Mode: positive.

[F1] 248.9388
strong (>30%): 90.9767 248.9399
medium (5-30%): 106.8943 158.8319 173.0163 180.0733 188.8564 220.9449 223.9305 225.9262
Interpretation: Reads as inorganic or metal-containing ion. Confidence 0.65. Observed at 0.6 min.

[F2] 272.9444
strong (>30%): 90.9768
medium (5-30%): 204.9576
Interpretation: Reads as inorganic or metal-containing ion. Confidence 0.80. Observed at 0.6 min.

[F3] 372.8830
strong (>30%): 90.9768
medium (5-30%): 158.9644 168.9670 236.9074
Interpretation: Reads as inorganic or metal-containing ion. Confidence 0.80. Observed at 0.6 min.

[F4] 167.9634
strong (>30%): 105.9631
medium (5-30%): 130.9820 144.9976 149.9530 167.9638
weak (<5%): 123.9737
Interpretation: Reads as inorganic or metal-containing ion. Confidence 0.80. Observed at 0.6 min.

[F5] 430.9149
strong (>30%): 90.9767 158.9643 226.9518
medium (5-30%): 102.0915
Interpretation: Likely salt cluster ion: C6H6O12Na7+. Confidence 0.84. Observed at 0.6 min.

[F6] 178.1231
strong (>30%): 119.0494 [C8H7O+ (C3H9N lost)] 178.1229 [C11H16NO+ precursor]
medium (5-30%): 91.0544 [C7H7+ (C4H9NO lost)]
Interpretation: The ion is C11H16NO+. Confidence 1.00. Observed at 0.6 min.

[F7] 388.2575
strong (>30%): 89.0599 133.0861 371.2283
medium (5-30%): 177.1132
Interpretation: No confident match or formula. Observed at 0.6 min.

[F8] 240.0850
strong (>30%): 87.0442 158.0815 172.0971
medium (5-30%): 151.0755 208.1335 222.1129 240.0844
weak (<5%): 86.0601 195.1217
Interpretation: Unknown. Observed at 0.6 min.

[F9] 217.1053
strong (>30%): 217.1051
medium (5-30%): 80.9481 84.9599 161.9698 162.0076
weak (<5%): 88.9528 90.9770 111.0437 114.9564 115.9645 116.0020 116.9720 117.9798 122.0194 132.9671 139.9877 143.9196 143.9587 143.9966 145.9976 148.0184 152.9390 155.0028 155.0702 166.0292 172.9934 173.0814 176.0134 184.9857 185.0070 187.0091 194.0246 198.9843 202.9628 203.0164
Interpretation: Ion formula probably C9H14N4NaO+. This spectrum alone may not be enough to confirm it. Observed at 0.7 min.

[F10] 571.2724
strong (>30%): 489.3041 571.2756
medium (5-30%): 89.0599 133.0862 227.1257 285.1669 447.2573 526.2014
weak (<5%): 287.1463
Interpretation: No confident match or formula. Observed at 0.7 min.

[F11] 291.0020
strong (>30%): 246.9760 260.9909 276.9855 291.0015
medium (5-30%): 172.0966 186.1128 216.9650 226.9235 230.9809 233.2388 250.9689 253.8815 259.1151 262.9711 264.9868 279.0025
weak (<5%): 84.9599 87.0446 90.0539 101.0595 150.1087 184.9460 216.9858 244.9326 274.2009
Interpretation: Precursor loses C2H4 to 262.9711, CH2O to 260.9909. Candidate ion formulas, none certain: C14H12BrO2+, score 0.47; C10H12ClN2O2S2+, score 0.19. Observed at 0.7 min.

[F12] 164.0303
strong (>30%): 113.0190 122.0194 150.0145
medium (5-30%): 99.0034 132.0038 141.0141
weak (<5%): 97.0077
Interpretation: Precursor loses CH4O to 132.0038, C2H2O to 122.0194. Observed at 0.7 min.

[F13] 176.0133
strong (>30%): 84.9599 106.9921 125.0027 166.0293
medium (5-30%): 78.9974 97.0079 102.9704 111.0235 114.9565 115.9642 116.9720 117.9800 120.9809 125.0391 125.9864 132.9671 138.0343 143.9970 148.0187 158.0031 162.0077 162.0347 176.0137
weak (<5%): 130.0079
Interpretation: Likely calcium adduct ion: CaC6H6N3O+. Confidence 0.90. Observed at 0.7 min.

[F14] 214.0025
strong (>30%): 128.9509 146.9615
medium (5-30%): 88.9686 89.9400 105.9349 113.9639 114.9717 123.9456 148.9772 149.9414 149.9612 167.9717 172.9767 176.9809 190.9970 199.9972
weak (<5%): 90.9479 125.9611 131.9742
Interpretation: Reads as inorganic or metal-containing ion. Confidence 0.80. Observed at 0.7 min.

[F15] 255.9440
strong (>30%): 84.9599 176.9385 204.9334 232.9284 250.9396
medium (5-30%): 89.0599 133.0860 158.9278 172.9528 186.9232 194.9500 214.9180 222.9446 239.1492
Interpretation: Reads as inorganic or metal-containing ion. Confidence 0.80. Observed at 0.7 min.

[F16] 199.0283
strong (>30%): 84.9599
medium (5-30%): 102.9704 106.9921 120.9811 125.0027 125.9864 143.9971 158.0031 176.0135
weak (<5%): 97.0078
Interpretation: Likely calcium adduct ion: CaC8H7N4+. Confidence 0.72. Observed at 0.7 min.

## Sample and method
Instrument: Q-Exactive
Method: positive mode
Run type: blank
Dataset: DOM Scripps Pier - 02162016 - concentration
